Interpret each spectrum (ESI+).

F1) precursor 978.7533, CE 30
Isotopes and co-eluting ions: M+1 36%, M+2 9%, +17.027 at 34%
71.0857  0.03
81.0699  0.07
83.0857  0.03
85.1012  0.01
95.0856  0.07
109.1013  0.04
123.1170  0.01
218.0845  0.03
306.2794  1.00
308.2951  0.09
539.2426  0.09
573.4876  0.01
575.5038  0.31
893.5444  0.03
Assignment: Small ions: 95.0856 C7H11+, 81.0699 C6H9+. RT = 7.3 min

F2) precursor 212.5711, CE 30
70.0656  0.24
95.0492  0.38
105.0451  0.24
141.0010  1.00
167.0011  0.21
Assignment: No annotation. The spectrum may be mixed. RT = 4.6 min

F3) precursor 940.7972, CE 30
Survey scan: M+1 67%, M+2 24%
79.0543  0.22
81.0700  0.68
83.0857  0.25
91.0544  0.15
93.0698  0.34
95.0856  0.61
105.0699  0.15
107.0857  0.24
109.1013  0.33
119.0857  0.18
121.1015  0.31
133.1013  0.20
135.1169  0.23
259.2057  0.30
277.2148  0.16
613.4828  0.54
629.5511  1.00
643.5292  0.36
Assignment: Fragments: 629.5511 C41H73O4+, 95.0856 C7H11+, 81.0700 C6H9+. Ion formula probably C59H106NO7+. RT = 9.0 min

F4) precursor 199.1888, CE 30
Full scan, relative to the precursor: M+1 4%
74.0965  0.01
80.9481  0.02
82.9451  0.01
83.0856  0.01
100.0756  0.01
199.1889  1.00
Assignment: Small ions: 74.0965 C4H12N+. RT = 11.3 min

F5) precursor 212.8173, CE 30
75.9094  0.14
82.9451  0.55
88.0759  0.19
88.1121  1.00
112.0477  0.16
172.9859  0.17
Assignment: No annotation. RT = 8.4 min

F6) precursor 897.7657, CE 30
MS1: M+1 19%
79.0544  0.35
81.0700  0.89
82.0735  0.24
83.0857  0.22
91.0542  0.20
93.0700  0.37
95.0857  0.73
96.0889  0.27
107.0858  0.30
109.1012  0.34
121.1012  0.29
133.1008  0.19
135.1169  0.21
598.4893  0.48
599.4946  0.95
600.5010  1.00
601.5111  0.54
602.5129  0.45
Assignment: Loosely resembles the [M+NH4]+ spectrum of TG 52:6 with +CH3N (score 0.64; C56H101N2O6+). Small ions: 95.0857 C7H11+, 93.0700 C7H9+, 81.0700 C6H9+. RT = 9.3 min

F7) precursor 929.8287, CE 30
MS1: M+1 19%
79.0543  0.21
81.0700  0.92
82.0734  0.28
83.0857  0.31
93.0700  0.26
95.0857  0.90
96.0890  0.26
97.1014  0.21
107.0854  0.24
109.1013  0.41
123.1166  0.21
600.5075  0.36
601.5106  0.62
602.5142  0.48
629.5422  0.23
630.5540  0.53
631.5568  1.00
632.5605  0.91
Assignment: Small ions: 109.1013 C8H13+, 95.0857 C7H11+, 81.0700 C6H9+. RT = 10.5 min

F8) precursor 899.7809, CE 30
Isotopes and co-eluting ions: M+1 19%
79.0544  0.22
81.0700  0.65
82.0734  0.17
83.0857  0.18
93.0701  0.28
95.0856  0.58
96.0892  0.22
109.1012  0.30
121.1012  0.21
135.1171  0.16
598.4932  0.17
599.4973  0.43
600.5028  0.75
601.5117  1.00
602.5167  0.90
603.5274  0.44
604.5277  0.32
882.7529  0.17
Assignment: Ion formula probably C56H103N2O6+. Another ion of the same compound would help confirm this. RT = 9.7 min

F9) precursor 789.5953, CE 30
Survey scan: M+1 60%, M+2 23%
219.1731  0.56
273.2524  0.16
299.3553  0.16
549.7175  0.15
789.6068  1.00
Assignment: Ion formula probably C53H82KO2+. Another ion of the same compound would help confirm this. RT = 8.7 min

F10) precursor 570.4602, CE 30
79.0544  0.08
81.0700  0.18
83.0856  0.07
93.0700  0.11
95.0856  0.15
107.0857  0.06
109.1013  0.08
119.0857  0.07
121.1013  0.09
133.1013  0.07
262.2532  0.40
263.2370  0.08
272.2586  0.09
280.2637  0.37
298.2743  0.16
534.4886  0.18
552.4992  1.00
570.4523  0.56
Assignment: Ion formula C37H61O4+; adduct and structure open. What was isolated is the M+1 isotope of that ion. The spectrum may be mixed. RT = 4.2 min

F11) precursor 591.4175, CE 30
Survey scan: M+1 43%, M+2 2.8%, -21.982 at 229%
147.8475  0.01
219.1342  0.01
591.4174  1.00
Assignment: Ion formula C40H56NaO2+; adduct and structure open. Another ion of the same compound would help confirm this. RT = 3.5 min

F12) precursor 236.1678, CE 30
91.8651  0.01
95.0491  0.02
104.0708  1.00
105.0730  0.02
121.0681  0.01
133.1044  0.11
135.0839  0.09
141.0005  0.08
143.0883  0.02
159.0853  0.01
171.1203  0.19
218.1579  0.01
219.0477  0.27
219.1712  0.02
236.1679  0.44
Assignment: Formula candidates: C11H26NO2S+ (67% of fragment height). Top candidate: [M+H]+ of C11H25NO2S. Under C11H26NO2S+: assigned ions: 171.1203 C10H19S+, 135.0839 C6H15OS+, 133.1044 C7H17S+, 104.0708 C4H10NO2+. The spectrum may be mixed. RT = 10.6 min

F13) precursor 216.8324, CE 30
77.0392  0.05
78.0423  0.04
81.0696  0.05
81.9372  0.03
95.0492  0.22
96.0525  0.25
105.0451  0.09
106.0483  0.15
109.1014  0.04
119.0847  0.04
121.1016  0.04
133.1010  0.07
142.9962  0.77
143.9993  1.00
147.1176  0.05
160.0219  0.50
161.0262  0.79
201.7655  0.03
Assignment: No annotation. RT = 3.9 min

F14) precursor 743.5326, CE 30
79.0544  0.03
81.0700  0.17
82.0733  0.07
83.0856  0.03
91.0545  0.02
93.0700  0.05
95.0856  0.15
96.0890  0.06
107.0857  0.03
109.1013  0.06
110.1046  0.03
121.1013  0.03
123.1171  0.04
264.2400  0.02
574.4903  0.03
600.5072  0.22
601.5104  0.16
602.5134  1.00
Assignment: Formula candidates: C42H71N4O7+ (79% of fragment height). Precursor loses C2H8NO4P to 602.5134. Small ions: 109.1013 C8H13+, 95.0856 C7H11+, 81.0700 C6H9+. RT = 4.7 min

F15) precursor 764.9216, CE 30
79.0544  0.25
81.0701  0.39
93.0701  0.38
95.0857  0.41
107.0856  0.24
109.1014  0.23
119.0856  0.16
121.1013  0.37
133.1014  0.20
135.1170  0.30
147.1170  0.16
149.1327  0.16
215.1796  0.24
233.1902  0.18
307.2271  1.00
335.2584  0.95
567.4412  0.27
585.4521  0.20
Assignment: Small ions: 95.0857 C7H11+, 93.0701 C7H9+, 81.0701 C6H9+. The spectrum may be mixed. RT = 3.9 min

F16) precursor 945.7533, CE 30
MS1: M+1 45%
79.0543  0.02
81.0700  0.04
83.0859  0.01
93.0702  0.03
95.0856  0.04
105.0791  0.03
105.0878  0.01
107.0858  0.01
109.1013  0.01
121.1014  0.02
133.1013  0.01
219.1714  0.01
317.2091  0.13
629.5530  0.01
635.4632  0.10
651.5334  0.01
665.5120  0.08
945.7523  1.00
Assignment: Ion formula probably C59H102NaO7+. RT = 9.0 min

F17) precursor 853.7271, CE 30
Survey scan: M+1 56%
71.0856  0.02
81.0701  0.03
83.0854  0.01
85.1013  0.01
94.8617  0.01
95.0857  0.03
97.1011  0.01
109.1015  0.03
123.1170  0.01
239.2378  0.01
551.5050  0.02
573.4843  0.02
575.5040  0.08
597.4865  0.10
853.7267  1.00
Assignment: Fragments: 597.4865 C37H66NaO4+, 575.5040 C37H67O4+, 95.0857 C7H11+, 81.0701 C6H9+. Ion formula probably C53H98NaO6+. RT = 10.4 min

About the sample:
Sample origin: Arabidopsis thaliana
Instrument: Thermo Q Exactive HF hybrid Orbitrap
Run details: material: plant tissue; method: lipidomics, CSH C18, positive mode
Dataset: Arabidopsis Nit1 knockout metabolomics
